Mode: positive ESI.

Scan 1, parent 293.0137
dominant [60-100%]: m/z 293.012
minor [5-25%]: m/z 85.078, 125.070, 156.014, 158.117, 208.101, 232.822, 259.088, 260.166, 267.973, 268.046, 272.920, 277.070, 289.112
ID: Ion formula probably C9H10N4NaO2S2+. A better scan would help confirm this. RT = 133 s

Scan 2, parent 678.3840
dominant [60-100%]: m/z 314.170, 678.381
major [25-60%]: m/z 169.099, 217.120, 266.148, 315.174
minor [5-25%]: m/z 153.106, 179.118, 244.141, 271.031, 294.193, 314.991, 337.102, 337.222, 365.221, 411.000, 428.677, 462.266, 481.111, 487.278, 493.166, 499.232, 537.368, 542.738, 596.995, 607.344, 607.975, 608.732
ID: Likely formula C32H51N7O9 ([M+H]+, ion C32H52N7O9+). Likely class: Polypeptides. A better scan would help confirm this. RT = 135 s.
Candidates for C32H51N7O9 [M+H]+, with the chance of each: CC(N)C(=O)N1CCCC1C(=O)N1CCCC1C(=O)NC(C(=O)N1CCCC1C(=O)N1CCCC1C(=O)NC(C(=O)O)C(C)O)C(C)C (in silico), p=0.16 | none of these, p=0.84
Annotated peaks: 179.118 C10H15N2O+ | 244.141 C9H18N5O3+ | 314.170 C14H24N3O5+ | 493.166 C20H25N6O9+ | 607.344 C29H47N6O8+ loss of C3H5NO | 678.381 precursor

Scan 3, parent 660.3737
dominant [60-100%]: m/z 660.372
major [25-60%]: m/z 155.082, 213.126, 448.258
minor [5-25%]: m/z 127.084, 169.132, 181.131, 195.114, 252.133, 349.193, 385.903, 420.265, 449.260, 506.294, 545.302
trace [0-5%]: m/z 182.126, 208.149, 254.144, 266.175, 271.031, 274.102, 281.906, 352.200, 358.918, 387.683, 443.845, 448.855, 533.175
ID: Likely formula C32H49N7O8 ([M+H]+, ion C32H50N7O8+). RT = 132 s.
Candidates for C32H49N7O8 [M+H]+, with the chance of each: CC(C)C(NC(=O)C1CCCN1C(=O)C1CCCN1C(=O)C1CCCN1C(=O)CN)C(=O)N1CCCC1C(=O)N1CCCC1C(=O)O (in silico), p=0.15 | none of these, p=0.85
Annotated peaks: 155.082 C7H11N2O2+ | 181.131 C5H17N4O3+ | 195.114 C10H15N2O2+ | 266.175 C15H24NO3+ | 420.265 C26H34N3O2+ | 660.372 precursor

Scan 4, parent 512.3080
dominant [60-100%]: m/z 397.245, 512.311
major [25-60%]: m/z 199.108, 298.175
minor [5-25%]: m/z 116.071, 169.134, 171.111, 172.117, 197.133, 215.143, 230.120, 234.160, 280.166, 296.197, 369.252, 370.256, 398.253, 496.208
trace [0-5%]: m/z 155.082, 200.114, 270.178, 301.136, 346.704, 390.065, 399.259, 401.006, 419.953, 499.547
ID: Ion formula probably C24H42N5O7+. RT = 143 s.
Annotated peaks: 116.071 C5H10NO2+ | 155.082 C7H11N2O2+ | 169.134 C9H17N2O+ | 197.133 C15H17+ | 199.108 C9H15N2O3+ | 200.114 C7H14N5O2+ | 215.143 C15H19O+ | 230.120 C14H16NO2+ | 234.160 C13H20N3O+ | 270.178 C8H24N5O5+ | 280.166 C14H22N3O3+ | 296.197 C15H26N3O3+ | 298.175 C14H24N3O4+ | 370.256 C15H36N3O7+ | 397.245 C19H33N4O5+ | 512.311 precursor

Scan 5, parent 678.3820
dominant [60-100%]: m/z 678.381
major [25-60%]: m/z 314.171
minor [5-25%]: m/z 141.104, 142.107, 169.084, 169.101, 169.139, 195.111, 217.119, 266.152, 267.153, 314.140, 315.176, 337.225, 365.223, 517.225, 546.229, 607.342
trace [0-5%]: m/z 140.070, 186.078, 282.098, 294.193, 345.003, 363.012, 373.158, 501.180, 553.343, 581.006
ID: Likely formula C32H51N7O9 ([M+H]+, ion C32H52N7O9+). A better scan would help confirm this. RT = 133 s.
Candidates for C32H51N7O9 [M+H]+, with the chance of each: CC(N)C(=O)N1CCCC1C(=O)N1CCCC1C(=O)NC(C(=O)N1CCCC1C(=O)N1CCCC1C(=O)NC(C(=O)O)C(C)O)C(C)C (in silico), p=0.16 | none of these, p=0.84
Annotated peaks: 140.070 C7H10NO2+ | 141.104 C7H13N2O+ | 169.101 C13H13+ | 365.223 C23H29N2O2+ | 607.342 C29H47N6O8+ loss of C3H5NO | 678.381 precursor

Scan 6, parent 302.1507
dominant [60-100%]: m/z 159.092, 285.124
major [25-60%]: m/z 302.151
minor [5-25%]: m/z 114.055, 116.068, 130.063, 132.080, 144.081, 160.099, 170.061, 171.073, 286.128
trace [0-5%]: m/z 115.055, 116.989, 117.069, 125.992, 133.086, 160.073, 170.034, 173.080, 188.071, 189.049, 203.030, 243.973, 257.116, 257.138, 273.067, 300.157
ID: [M+H]+ of C16H19N3O3; probably trp-pro, NC(Cc1c[nH]c2ccccc12)C(=O)N1CCCC1C(=O)O or a near isomer. RT = 141 s.
Candidates for C16H19N3O3 [M+H]+, with the chance of each: trp-pro, NC(Cc1c[nH]c2ccccc12)C(=O)N1CCCC1C(=O)O, p=0.89 | none of these, p=0.11
Annotated peaks: 114.055 C5H8NO2+ | 144.081 C10H10N+ | 159.092 C10H11N2+ | 170.061 C11H8NO+ | 188.071 C11H10NO2+ | 285.124 C16H17N2O3+ loss of NH3 | 302.151 precursor

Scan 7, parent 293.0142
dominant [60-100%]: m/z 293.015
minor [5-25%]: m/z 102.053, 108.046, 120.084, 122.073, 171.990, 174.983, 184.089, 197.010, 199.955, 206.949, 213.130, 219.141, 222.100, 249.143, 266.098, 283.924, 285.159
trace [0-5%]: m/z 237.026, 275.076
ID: Ion formula probably C9H10N4NaO2S2+. A better scan would help confirm this. RT = 132 s

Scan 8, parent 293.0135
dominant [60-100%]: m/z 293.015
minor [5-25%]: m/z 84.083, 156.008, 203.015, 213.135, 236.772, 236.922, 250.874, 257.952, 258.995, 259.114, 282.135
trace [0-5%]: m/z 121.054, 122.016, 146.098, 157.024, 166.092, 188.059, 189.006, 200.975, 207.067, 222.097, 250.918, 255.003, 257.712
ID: Ion formula probably C9H10N4NaO2S2+. A better scan would help confirm this. RT = 134 s

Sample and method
Organism: Homo sapiens
Instrument: impact
Extract: ethanol-water (9:1)
Time: day 2
Material: feces
Method: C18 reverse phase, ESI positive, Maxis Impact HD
Clinical group: healthy
Project: Malawi Legume Study
